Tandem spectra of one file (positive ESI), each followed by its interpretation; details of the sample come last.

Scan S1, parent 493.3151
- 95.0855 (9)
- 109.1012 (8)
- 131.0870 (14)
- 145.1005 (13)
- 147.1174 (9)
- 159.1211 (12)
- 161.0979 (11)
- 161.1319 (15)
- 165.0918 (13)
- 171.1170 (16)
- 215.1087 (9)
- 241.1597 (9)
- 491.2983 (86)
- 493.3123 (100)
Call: By mass alone: 147.1174 C11H15+, 131.0870 C10H11+, 109.1012 C8H13+, 95.0855 C7H11+. Formula candidates: C26H46NaO7+ 0.13. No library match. Retention 327 s.

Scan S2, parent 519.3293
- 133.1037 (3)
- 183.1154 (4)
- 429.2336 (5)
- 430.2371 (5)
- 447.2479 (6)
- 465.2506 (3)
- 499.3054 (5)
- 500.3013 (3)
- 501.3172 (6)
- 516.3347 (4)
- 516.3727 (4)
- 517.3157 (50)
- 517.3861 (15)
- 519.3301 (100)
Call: Ion formula probably C28H48NaO7+. This scan alone may not settle the call. Retention 343 s.

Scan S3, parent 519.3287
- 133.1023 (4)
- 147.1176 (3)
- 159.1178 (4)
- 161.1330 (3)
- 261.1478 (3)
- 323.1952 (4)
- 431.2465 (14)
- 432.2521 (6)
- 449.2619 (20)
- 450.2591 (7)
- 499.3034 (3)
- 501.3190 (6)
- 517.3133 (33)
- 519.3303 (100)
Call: Neutral losses: H2O to 501.3190. By mass alone: 161.1330 C12H17+, 159.1178 C12H15+, 147.1176 C11H15+, 133.1023 C10H13+. No formula scored well. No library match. Retention 346 s.

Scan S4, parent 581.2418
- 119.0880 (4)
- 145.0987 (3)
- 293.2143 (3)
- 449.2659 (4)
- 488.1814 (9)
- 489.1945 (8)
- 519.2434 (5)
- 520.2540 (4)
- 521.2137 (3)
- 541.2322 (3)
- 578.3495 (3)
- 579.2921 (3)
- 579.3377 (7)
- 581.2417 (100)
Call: Ion formula probably C33H35FN2NaO5+. (p = 0.56). Retention 347 s.
Peak assignments: 119.0880 = C6H12FO+; 519.2434 = C32H33FN2NaO2+ loss of CH2O3; 521.2137 = C32H31FNaO4+ loss of CH4N2O; 541.2322 = C33H32FNO5+•; 581.2417 = precursor

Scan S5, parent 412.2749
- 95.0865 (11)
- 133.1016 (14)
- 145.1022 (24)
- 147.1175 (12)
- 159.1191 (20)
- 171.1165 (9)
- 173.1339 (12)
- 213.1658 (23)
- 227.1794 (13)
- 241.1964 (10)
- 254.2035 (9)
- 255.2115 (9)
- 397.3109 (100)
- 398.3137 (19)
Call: By mass alone: 173.1339 C13H17+, 147.1175 C11H15+, 145.1022 C11H13+, 133.1016 C10H13+, 95.0865 C7H11+. No formula scored well. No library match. Retention 357 s.

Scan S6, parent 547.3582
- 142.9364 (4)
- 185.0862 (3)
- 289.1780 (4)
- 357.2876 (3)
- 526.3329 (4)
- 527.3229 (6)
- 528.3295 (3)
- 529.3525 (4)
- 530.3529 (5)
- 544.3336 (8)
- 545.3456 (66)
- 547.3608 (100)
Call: Ion formula probably C30H52NaO7+. This scan alone may not settle the call. Retention 367 s.

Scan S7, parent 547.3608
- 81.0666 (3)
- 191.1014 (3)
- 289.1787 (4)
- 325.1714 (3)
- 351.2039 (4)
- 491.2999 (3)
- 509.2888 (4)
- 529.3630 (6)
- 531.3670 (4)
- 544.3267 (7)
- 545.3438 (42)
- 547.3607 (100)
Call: Ion formula probably C30H52NaO7+. This scan alone may not settle the call. Retention 373 s.

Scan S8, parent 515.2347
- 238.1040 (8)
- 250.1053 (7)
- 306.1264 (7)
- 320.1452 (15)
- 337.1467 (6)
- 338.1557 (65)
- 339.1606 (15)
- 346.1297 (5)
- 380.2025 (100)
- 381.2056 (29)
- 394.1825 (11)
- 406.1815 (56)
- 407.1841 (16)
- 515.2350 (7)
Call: Ion C31H32FN2O4+, likely [M+H]+ of C31H31FN2O4; structure open. (p = 0.83). Retention 378 s.
Peak assignments: 238.1040 = C16H13FN+; 250.1053 = C17H13FN+; 337.1467 = C21H21O4+; 515.2350 = precursor
Candidates for C31H31FN2O4 [M+H]+, with the chance of each: CC(C)c1c(C(=O)Nc2ccc(O)cc2)c(-c2ccccc2)c(-c2ccc(F)cc2)n1CCCCC(=O)O (in silico): 16%; not listed: 84%

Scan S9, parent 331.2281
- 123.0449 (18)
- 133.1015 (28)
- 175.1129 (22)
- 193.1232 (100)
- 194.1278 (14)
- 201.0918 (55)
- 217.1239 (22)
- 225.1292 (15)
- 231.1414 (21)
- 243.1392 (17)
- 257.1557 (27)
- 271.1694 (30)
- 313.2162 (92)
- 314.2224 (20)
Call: Tentatively 11-Hydroxy-THC, CCCCCc1cc(O)c2c(c1)OC(C)(C)C1CCC(CO)=CC21 or a related isomer (C21H30O3, [M+H]+). (p = 0.68). Retention 385 s.
Peak assignments: 123.0449 = C7H7O2+; 133.1015 = C10H13+; 175.1129 = C12H15O+; 193.1232 = C12H17O2+; 201.0918 = C13H13O2+; 217.1239 = C14H17O2+; 243.1392 = C16H19O2+ loss of C5H12O; 257.1557 = C17H21O2+ loss of C4H10O; 271.1694 = C18H23O2+ loss of C3H8O; 313.2162 = C21H29O2+ loss of H2O
Candidates for C21H30O3 [M+H]+, with the chance of each: 11-Hydroxy-THC, CCCCCc1cc(O)c2c(c1)OC(C)(C)C1CCC(CO)=CC21: 37%; 7-Hydroxycannabidiol, C=C(C)C1CCC(CO)=CC1c1c(O)cc(CCCCC)cc1O: 18%; 8-Hydroxy-delta-9-THC, CCCCCc1cc(O)c2c(c1)OC(C)(C)C1CC(O)C(C)=CC21: 11%; 6beta-hydroxycannabidiol, C=C(C)C1CC(O)C(C)=CC1c1c(O)cc(CCCCC)cc1O: 9%; CCCCCc1cc(O)c2c(c1)OC(C)(C)C1CC=C(C)C(O)C21: 4%; not listed: 21%

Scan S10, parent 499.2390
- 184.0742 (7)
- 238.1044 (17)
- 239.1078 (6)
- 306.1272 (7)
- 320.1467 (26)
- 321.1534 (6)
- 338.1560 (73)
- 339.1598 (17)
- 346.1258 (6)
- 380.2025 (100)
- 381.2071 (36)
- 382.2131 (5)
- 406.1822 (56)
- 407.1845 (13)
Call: [M+H]+ of C31H31FN2O3, probably CC(C)c1c(C(=O)Nc2ccccc2)c(-c2ccccc2)c(-c2ccc(F)cc2)n1CCCCC(=O)O. Class: Pyrroles. (p = 0.74). Retention 387 s.
Peak assignments: 238.1044 = C16H13FN+; 346.1258 = C22H17FNO2+
Candidates for C31H31FN2O3 [M+H]+, with the chance of each: CC(C)c1c(C(=O)Nc2ccccc2)c(-c2ccccc2)c(-c2ccc(F)cc2)n1CCCCC(=O)O: 74%; not listed: 26%

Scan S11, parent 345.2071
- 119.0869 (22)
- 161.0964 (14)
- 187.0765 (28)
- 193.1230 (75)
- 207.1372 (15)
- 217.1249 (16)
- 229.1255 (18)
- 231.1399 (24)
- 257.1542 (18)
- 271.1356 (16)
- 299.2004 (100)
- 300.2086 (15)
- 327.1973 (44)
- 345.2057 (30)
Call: [M+H]+ of C21H28O4; best candidate, uncertain: 11-Nor-9-carboxy-.DELTA.9-THC, CCCCCc1cc(O)c2c(c1)OC(C)(C)C1CCC(C(=O)O)=CC21. (p = 0.62). Retention 387 s.
Peak assignments: 119.0869 = C9H11+; 161.0964 = C11H13O+; 187.0765 = C12H11O2+; 193.1230 = C12H17O2+; 217.1249 = C14H17O2+; 231.1399 = C15H19O2+; 257.1542 = C17H21O2+ loss of C4H8O2; 271.1356 = C17H19O3+ loss of C4H10O; 299.2004 = C20H27O2+ loss of CH2O2; 300.2086 = C20H28O2+•; 327.1973 = C21H27O3+ loss of H2O; 345.2057 = precursor
Candidates for C21H28O4 [M+H]+, with the chance of each: 11-Nor-9-carboxy-.DELTA.9-THC, CCCCCc1cc(O)c2c(c1)OC(C)(C)C1CCC(C(=O)O)=CC21: 62%; C=C(C)C1CCC(C(=O)O)=CC1c1c(O)cc(CCCCC)cc1O: 14%; not listed: 24%

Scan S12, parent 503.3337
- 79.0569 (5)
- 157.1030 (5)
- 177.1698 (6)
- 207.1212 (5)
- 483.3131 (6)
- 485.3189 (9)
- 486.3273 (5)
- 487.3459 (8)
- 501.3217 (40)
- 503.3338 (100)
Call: Ion C28H48NaO6+, likely [M+Na]+ of C28H48O6; structure open. Retention 400 s.

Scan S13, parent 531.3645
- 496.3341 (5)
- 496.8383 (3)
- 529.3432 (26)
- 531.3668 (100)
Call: Ion formula probably C30H52NaO6+. This scan alone may not settle the call. Retention 433 s.

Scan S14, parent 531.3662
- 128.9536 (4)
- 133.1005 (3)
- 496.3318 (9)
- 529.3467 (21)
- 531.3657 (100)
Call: Ion formula probably C30H52NaO6+. This scan alone may not settle the call. Retention 435 s.

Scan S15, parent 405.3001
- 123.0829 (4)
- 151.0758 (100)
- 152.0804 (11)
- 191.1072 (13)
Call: [M+H]+ of C25H40O4; probably 11'-Carboxy-gamma-chromanol, Cc1c(O)cc2c(c1C)OC(C)(CCCC(C)CCCC(C)CCC(=O)O)CC2 or a near isomer. Class: Prenol lipids. (p = 0.71). Retention 444 s.
Peak assignments: 151.0758 = C9H11O2+; 191.1072 = C12H15O2+
Candidates for C25H40O4 [M+H]+, with the chance of each: 11'-Carboxy-gamma-chromanol, Cc1c(O)cc2c(c1C)OC(C)(CCCC(C)CCCC(C)CCC(=O)O)CC2: 71%; not listed: 29%

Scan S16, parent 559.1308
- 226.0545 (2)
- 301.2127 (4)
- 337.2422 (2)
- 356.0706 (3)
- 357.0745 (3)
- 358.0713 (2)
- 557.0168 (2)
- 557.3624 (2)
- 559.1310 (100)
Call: Likely siloxane background ion. This scan alone may not settle the call. (p = 0.93). Retention 492 s.

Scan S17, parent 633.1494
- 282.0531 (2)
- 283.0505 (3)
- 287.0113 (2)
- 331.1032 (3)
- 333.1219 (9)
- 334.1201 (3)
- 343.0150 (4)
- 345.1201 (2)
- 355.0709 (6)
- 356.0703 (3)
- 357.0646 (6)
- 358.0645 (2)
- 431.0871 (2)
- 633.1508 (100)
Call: Likely siloxane background ion. This scan alone may not settle the call. (p = 0.93). Retention 528 s.

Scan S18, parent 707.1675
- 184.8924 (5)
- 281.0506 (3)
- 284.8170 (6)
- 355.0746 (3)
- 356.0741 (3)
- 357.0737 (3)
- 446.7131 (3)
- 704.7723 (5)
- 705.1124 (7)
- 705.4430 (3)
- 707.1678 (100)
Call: Likely siloxane background ion. This scan alone may not settle the call. (p = 0.93). Retention 557 s.

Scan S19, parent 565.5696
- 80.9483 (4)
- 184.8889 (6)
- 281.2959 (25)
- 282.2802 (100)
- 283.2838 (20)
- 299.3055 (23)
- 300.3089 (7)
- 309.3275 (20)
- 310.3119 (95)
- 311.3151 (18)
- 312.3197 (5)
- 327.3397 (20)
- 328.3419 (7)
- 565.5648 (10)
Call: [M+H]+ of C36H72N2O2; probably N-[2-(hexadecanoylamino)ethyl]octadecanamide, CCCCCCCCCCCCCCCCCC(=O)NCCNC(=O)CCCCCCCCCCCCCCC or a near isomer. Class: Fatty Acyls. (p = 0.73). Retention 563 s.
Peak assignments: 281.2959 = C18H37N2+; 282.2802 = C18H36NO+; 299.3055 = C18H39N2O+; 309.3275 = C20H41N2+; 310.3119 = C20H40NO+; 327.3397 = C20H43N2O+; 565.5648 = precursor
Candidates for C36H72N2O2 [M+H]+, with the chance of each: N-[2-(hexadecanoylamino)ethyl]octadecanamide, CCCCCCCCCCCCCCCCCC(=O)NCCNC(=O)CCCCCCCCCCCCCCC: 73%; not listed: 27%

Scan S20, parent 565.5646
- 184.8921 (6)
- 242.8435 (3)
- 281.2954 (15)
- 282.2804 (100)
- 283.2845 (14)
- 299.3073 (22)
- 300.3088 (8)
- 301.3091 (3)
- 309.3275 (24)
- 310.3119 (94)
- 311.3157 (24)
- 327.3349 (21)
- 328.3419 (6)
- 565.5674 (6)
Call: [M+H]+ of C36H72N2O2; probably N-[2-(hexadecanoylamino)ethyl]octadecanamide, CCCCCCCCCCCCCCCCCC(=O)NCCNC(=O)CCCCCCCCCCCCCCC or a near isomer. Class: Fatty Acyls. (p = 0.73). Retention 564 s.
Peak assignments: 281.2954 = C18H37N2+; 282.2804 = C18H36NO+; 299.3073 = C18H39N2O+; 309.3275 = C20H41N2+; 310.3119 = C20H40NO+; 565.5674 = precursor
Candidates for C36H72N2O2 [M+H]+, with the chance of each: N-[2-(hexadecanoylamino)ethyl]octadecanamide, CCCCCCCCCCCCCCCCCC(=O)NCCNC(=O)CCCCCCCCCCCCCCC: 73%; not listed: 27%

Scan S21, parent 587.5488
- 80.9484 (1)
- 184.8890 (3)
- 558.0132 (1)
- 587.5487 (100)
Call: The ion is C36H72N2NaO2+. Another ion of the same compound would help confirm this. Retention 566 s.

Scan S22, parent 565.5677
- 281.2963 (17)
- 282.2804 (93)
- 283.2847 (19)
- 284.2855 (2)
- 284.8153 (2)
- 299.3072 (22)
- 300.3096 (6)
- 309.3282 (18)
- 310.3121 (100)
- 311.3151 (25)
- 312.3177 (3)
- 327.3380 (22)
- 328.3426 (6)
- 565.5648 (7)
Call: [M+H]+ of C36H72N2O2; probably N-[2-(hexadecanoylamino)ethyl]octadecanamide, CCCCCCCCCCCCCCCCCC(=O)NCCNC(=O)CCCCCCCCCCCCCCC or a near isomer. Class: Fatty Acyls. (p = 0.73). Retention 567 s.
Peak assignments: 281.2963 = C18H37N2+; 282.2804 = C18H36NO+; 299.3072 = C18H39N2O+; 309.3282 = C20H41N2+; 310.3121 = C20H40NO+; 327.3380 = C20H43N2O+; 565.5648 = precursor
Candidates for C36H72N2O2 [M+H]+, with the chance of each: N-[2-(hexadecanoylamino)ethyl]octadecanamide, CCCCCCCCCCCCCCCCCC(=O)NCCNC(=O)CCCCCCCCCCCCCCC: 73%; not listed: 27%

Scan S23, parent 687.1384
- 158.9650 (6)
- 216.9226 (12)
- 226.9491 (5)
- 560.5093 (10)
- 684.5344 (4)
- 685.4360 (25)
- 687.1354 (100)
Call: Likely inorganic or metal-containing ion. This scan alone may not settle the call. (p = 0.78). Retention 634 s.

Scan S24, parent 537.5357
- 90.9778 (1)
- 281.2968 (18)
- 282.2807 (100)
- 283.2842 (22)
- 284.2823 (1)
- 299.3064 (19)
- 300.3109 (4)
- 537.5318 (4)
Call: Tentatively N-[2-(hexadecanoylamino)ethyl]hexadecanamide, CCCCCCCCCCCCCCCC(=O)NCCNC(=O)CCCCCCCCCCCCCCC or a related isomer (C34H68N2O2, [M+H]+). (p = 0.68). Retention 677 s.
Peak assignments: 281.2968 = C18H37N2+; 282.2807 = C18H36NO+; 299.3064 = C18H39N2O+
Candidates for C34H68N2O2 [M+H]+, with the chance of each: N-[2-(hexadecanoylamino)ethyl]hexadecanamide, CCCCCCCCCCCCCCCC(=O)NCCNC(=O)CCCCCCCCCCCCCCC: 68%; not listed: 32%

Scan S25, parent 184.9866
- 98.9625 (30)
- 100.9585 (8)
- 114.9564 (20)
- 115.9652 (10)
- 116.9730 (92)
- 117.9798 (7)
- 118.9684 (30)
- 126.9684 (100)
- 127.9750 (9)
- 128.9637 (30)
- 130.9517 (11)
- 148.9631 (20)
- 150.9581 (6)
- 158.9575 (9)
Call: Likely inorganic or metal-containing ion. (p = 0.80). Retention 733 s.

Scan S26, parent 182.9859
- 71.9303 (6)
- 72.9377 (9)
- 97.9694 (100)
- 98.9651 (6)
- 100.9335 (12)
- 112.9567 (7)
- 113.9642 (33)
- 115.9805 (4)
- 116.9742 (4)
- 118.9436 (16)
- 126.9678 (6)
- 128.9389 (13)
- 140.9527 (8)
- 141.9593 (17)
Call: Likely inorganic or metal-containing ion. (p = 0.80). Retention 741 s.

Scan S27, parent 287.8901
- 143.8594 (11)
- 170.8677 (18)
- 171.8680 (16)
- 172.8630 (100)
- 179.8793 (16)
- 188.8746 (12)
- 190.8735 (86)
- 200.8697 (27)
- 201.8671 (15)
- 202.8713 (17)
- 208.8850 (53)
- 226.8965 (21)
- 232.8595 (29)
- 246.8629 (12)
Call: Likely inorganic or metal-containing ion. (p = 0.80). Retention 742 s.

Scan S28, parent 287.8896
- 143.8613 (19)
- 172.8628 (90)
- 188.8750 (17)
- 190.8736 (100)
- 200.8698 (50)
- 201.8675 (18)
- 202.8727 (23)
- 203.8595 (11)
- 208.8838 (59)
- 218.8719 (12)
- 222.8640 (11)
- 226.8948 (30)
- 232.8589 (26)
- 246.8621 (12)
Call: Likely inorganic or metal-containing ion. (p = 0.80). Retention 744 s.

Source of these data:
Organism or sample type: Homo sapiens
Mass spectrometer: maXis
Preparation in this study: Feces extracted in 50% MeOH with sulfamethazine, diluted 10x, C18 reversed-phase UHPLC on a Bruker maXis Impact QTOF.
Extract: 50% methanol
Material: feces
Clinical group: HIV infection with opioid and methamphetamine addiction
Method: C18 RP-UHPLC, Bruker maXis Impact
Treatment: no buffer
Study: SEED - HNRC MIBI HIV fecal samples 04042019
Keywords: CMI, SEED, HIV, fecal, Human
